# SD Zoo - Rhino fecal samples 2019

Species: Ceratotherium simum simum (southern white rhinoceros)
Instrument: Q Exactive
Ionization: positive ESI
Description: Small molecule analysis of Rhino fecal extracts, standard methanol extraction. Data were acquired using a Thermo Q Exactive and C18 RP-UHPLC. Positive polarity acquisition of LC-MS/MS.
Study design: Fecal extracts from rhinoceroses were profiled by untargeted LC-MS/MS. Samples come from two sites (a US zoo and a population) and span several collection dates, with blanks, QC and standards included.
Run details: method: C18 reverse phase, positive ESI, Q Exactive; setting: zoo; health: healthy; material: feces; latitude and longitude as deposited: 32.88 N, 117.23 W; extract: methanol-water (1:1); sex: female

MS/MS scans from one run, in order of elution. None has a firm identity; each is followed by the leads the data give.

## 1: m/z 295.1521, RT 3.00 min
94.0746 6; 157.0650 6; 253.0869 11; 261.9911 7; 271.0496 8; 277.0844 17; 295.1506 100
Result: Ion formula probably C14H24NaO5+. A better scan would help confirm this.

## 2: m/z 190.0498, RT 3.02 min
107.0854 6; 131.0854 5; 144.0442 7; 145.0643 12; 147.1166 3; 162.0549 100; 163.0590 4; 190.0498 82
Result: [M+H]+ of C10H7NO3; best candidate, uncertain: Kynurenic acid, O=C(O)c1cc(=O)c2ccccc2[nH]1.
Chance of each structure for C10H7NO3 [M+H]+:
  Kynurenic acid, O=C(O)c1cc(=O)c2ccccc2[nH]1 0.51
  8-hydroxy-2-quinolinecarboxylic acid, O=C(O)c1ccc2cccc(O)c2n1 0.07
  other 0.42
Peak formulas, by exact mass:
  144.0442: C9H6NO+ (CH2O2 lost)
  162.0549: C9H8NO2+ (CO lost)
  190.0498: precursor

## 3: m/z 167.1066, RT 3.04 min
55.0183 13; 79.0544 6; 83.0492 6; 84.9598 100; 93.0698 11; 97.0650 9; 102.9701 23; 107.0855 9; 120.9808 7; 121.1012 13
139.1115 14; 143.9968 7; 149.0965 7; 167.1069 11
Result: The ion is C10H15O2+. Some main peaks are unassigned, so the spectrum may be mixed.

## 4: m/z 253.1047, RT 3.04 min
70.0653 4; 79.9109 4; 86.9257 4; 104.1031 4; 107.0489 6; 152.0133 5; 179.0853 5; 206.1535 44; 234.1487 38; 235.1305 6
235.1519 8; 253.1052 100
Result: Low-mass fragments fit 70.0653 C4H8N+.

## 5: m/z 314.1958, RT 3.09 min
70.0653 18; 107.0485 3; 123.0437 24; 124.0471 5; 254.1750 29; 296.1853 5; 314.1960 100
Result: The ion is C16H28NO5+. A better scan would help confirm this.
Peak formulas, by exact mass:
  70.0653: C4H8N+
  107.0485: C7H7O+
  123.0437: C7H7O2+
  254.1750: C14H24NO3+ (C2H4O2 lost)
  296.1853: C16H26NO4+ (H2O lost)
  314.1960: precursor

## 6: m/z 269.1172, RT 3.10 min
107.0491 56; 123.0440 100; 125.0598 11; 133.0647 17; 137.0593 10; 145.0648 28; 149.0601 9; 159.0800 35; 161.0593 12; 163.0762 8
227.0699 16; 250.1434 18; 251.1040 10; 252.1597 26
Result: Likely formula C17H16O3 ([M+H]+, ion C17H17O3+).
Peak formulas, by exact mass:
  107.0491: C7H7O+
  123.0440: C7H7O2+
  125.0598: C7H9O2+
  133.0647: C9H9O+
  137.0593: C8H9O2+
  145.0648: C10H9O+
  149.0601: C9H9O2+
  159.0800: C11H11O+
  161.0593: C10H9O2+
  163.0762: C10H11O2+
  227.0699: C14H11O3+ (C3H6 lost)

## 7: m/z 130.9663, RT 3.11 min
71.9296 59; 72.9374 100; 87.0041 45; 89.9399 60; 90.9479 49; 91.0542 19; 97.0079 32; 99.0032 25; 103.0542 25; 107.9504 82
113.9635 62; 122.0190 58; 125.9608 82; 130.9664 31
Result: Likely iron adduct ion: FeC2H5NO2+.

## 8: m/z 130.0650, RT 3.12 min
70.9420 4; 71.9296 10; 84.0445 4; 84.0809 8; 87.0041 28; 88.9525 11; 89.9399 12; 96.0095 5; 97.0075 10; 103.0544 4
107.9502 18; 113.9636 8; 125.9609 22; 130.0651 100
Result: Ion formula probably C9H8N+. Some main peaks are unassigned, so the spectrum may be mixed.

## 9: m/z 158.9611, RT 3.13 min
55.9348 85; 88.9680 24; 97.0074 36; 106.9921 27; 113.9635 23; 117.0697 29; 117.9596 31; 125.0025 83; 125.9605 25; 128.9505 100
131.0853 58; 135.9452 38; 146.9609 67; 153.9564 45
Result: Likely inorganic or metal-containing ion.

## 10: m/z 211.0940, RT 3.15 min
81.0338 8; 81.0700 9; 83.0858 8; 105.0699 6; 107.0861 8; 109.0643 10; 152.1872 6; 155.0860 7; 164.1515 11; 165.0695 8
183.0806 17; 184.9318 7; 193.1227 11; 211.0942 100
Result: Ion formula probably C9H16NaO4+. A better scan would help confirm this.

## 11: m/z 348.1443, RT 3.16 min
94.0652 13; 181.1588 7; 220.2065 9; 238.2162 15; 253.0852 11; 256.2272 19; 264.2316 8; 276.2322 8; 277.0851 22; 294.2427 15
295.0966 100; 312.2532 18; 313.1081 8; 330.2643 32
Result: Likely formula C18H18O6 ([M+NH4]+, ion C18H22NO6+).
Chance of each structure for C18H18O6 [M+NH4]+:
  O=C(O)CCc1ccc(O)c(-c2cc(CCC(=O)O)ccc2O)c1 0.11
  other 0.89
Peak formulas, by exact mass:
  253.0852: C16H13O3+ (C2H9NO3 lost)
  277.0851: C18H13O3+ (H9NO3 lost)
  295.0966: C18H15O4+ (2 H2O + NH3 lost)
  313.1081: C18H17O5+ (H2O + NH3 lost)

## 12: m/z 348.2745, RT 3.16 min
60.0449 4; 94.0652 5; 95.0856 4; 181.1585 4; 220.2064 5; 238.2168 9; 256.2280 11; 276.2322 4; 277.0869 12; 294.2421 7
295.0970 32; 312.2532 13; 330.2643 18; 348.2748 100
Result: Likely formula C18H37NO5 ([M+H]+, ion C18H38NO5+).
Chance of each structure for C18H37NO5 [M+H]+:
  OCCCCCCCCCCCCC(O)C1NC(CO)C(O)C1O 0.18
  Broussonetine M, OCCCC(O)CCCCCCCCCC1NC(CO)C(O)C1O 0.13
  OCCCCC(O)CCCCCCCCC1NC(CO)C(O)C1O 0.08
  other 0.61
Peak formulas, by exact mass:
  60.0449: C2H6NO+
  94.0652: C6H8N+
  95.0856: C7H11+
  181.1585: C12H21O+
  220.2064: C15H26N+
  238.2168: C15H28NO+
  256.2280: C15H30NO2+ (C3H8O3 lost)
  276.2322: C18H30NO+ (H8O4 lost)
  294.2421: C18H32NO2+ (3 H2O lost)
  312.2532: C18H34NO3+ (2 H2O lost)
  330.2643: C18H36NO4+ (H2O lost)
  348.2748: precursor

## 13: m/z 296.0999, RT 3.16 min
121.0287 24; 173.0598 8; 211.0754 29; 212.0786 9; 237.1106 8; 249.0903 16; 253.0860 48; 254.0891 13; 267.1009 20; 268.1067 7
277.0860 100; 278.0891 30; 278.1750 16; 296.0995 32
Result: Ion formula probably C18H15O4+. What was isolated is the M+1 isotope of that ion.

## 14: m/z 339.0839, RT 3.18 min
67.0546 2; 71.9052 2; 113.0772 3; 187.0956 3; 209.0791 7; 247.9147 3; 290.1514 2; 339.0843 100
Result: Ion formula probably C17H16NaO6+. A better scan would help confirm this.

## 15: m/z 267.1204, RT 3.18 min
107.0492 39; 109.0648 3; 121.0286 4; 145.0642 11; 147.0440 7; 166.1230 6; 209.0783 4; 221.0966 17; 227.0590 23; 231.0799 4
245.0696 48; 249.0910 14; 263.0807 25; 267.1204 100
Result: The ion is C12H20NaO5+. Another ion of the same compound would help confirm this.

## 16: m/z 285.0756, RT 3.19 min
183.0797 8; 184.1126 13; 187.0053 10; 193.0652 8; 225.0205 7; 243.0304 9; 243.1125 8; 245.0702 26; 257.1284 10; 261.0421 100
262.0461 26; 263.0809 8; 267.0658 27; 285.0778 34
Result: The ion is C16H13O5+. A better scan would help confirm this. Some main peaks are unassigned, so the spectrum may be mixed.

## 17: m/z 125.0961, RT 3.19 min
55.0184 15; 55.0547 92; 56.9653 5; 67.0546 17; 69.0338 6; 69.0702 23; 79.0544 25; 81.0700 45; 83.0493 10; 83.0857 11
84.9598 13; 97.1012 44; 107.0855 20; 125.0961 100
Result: Likely formula C8H12O ([M+H]+, ion C8H13O+).
Peak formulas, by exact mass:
  55.0184: C3H3O+ (C5H10 lost)
  55.0547: C4H7+ (C4H6O lost)
  67.0546: C5H7+ (C3H6O lost)
  69.0338: C4H5O+ (C4H8 lost)
  69.0702: C5H9+ (C3H4O lost)
  79.0544: C6H7+ (C2H6O lost)
  81.0700: C6H9+ (C2H4O lost)
  83.0493: C5H7O+ (C3H6 lost)
  83.0857: C6H11+ (C2H2O lost)
  97.1012: C7H13+ (CO lost)
  107.0855: C8H11+ (H2O lost)
  125.0961: precursor

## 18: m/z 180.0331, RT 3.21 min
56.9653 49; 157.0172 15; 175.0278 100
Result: Likely calcium adduct ion: CaC7H10NO2+.

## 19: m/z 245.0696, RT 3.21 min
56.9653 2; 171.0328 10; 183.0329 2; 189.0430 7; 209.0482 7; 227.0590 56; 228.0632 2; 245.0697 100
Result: Likely metal adduct ion.

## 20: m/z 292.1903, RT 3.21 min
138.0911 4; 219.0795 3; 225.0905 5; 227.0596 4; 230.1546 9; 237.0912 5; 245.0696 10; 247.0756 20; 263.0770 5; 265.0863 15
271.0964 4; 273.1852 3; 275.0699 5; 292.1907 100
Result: Low-mass fragments fit 138.0911 C8H12NO+.

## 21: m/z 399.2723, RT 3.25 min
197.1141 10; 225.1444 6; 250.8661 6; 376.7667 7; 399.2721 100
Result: Ion formula probably C20H40NaO6+. A better scan would help confirm this.

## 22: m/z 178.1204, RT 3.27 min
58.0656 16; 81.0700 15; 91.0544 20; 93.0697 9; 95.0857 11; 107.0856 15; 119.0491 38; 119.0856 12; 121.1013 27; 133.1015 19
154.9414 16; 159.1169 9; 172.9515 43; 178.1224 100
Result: Likely formula C11H15NO ([M+H]+, ion C11H16NO+).
Peak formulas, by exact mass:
  58.0656: C3H8N+
  81.0700: C6H9+ (C5H7NO lost)
  91.0544: C7H7+ (C4H9NO lost)
  93.0697: C7H9+ (C4H7NO lost)
  95.0857: C7H11+ (C4H5NO lost)
  107.0856: C8H11+ (C3H5NO lost)
  119.0491: C8H7O+ (C3H9N lost)
  119.0856: C9H11+ (C2H5NO lost)
  121.1013: C9H13+ (C2H3NO lost)
  133.1015: C10H13+ (CH3NO lost)
  178.1224: precursor

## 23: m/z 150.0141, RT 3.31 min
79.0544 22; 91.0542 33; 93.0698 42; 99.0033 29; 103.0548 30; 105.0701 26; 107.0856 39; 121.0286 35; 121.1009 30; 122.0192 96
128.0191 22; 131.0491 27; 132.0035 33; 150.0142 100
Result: Neutral losses: H2O to 132.0035, CO to 122.0192.

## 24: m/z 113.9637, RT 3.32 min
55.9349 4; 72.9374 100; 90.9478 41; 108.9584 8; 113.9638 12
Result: Likely iron adduct ion: FeC2H4NO+.

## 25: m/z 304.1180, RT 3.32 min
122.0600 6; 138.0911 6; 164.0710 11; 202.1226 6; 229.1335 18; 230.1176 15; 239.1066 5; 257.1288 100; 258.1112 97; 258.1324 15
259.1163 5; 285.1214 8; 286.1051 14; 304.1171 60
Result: Neutral losses: C2H2O3 to 230.1176. Low-mass fragments fit 138.0911 C8H12NO+, 122.0600 C7H8NO+.

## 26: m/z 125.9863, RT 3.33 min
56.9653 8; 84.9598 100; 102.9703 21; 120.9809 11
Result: Likely calcium adduct ion: CaC3H4NO2+.

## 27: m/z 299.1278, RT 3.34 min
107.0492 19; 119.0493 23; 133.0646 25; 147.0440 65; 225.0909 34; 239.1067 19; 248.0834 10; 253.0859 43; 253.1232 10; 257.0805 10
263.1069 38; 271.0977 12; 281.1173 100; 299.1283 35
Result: Likely Enterolactone, O=C1OCC(Cc2cccc(O)c2)C1Cc1cccc(O)c1 (C18H18O4, [M+H]+).
Chance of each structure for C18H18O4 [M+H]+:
  Enterolactone, O=C1OCC(Cc2cccc(O)c2)C1Cc1cccc(O)c1 0.74
  other 0.26
Peak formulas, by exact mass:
  107.0492: C7H7O+
  119.0493: C8H7O+
  133.0646: C9H9O+
  147.0440: C9H7O2+
  225.0909: C15H13O2+ (C3H6O2 lost)
  239.1067: C16H15O2+ (C2H4O2 lost)
  253.0859: C16H13O3+ (C2H6O lost)
  253.1232: C17H17O2+ (CH2O2 lost)
  257.0805: C15H13O4+ (C3H6 lost)
  263.1069: C18H15O2+ (2 H2O lost)
  281.1173: C18H17O3+ (H2O lost)
  299.1283: precursor

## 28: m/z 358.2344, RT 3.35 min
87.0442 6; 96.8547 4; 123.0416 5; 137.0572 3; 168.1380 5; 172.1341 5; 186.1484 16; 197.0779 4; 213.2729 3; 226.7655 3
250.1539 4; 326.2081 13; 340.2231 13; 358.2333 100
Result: Ion formula probably C17H32N3O5+. A better scan would help confirm this.
Peak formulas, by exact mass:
  87.0442: C4H7O2+
  168.1380: C10H18NO+
  172.1341: C9H18NO2+
  186.1484: C10H20NO2+
  326.2081: C16H28N3O4+ (CH4O lost)
  340.2231: C17H30N3O4+ (H2O lost)
  358.2333: precursor

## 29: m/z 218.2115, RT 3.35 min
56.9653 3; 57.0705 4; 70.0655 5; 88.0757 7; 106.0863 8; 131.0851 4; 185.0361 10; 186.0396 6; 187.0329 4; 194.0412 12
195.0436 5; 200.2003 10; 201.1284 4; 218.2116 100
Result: The ion is C12H28NO2+.
